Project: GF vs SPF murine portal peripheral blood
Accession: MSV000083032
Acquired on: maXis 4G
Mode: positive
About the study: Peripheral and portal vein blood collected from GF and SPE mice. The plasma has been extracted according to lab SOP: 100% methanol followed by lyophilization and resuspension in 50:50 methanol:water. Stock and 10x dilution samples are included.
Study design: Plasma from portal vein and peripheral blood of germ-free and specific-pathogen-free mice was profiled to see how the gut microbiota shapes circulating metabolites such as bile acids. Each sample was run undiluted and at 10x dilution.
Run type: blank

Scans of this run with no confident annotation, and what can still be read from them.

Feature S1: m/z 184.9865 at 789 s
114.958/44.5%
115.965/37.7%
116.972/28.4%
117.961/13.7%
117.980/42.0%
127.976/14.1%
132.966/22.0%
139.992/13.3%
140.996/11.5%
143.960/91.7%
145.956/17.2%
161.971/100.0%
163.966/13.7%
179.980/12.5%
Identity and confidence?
Likely inorganic or metal-containing ion. Estimated probability 0.80.

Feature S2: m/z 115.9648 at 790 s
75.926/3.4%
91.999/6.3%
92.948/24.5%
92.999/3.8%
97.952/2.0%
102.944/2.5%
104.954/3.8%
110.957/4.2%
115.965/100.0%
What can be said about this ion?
Likely inorganic or metal-containing ion. Estimated probability 0.80.

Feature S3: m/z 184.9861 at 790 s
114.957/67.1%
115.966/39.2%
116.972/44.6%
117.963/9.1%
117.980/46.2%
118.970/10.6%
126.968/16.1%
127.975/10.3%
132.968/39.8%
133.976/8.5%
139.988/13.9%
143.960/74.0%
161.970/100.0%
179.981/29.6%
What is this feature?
Likely inorganic or metal-containing ion. Estimated probability 0.80.

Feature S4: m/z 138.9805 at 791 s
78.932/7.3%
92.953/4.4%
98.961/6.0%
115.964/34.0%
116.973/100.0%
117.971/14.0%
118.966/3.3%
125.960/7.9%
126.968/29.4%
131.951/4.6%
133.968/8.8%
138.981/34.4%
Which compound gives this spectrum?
Likely inorganic or metal-containing ion. Estimated probability 0.80.

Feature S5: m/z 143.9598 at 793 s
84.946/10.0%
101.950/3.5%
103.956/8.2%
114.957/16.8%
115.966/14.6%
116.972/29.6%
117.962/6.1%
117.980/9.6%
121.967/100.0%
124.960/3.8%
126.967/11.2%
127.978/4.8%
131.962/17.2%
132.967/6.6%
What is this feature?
Likely inorganic or metal-containing ion. Estimated probability 0.80.

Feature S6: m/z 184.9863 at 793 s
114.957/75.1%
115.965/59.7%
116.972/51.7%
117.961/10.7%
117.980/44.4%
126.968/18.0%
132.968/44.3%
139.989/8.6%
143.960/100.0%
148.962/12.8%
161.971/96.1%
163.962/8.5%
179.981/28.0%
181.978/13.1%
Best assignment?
Likely inorganic or metal-containing ion. Estimated probability 0.80.

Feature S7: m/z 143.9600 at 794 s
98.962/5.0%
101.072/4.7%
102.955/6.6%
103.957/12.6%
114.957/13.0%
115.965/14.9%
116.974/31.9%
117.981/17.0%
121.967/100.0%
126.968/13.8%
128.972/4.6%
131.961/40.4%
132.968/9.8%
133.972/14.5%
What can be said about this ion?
Likely inorganic or metal-containing ion. Estimated probability 0.80.

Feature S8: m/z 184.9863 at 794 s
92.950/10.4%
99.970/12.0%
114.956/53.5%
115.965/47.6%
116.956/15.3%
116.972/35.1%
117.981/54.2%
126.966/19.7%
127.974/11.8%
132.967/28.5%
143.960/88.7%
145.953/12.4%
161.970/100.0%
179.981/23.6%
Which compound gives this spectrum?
Likely inorganic or metal-containing ion. Estimated probability 0.80.
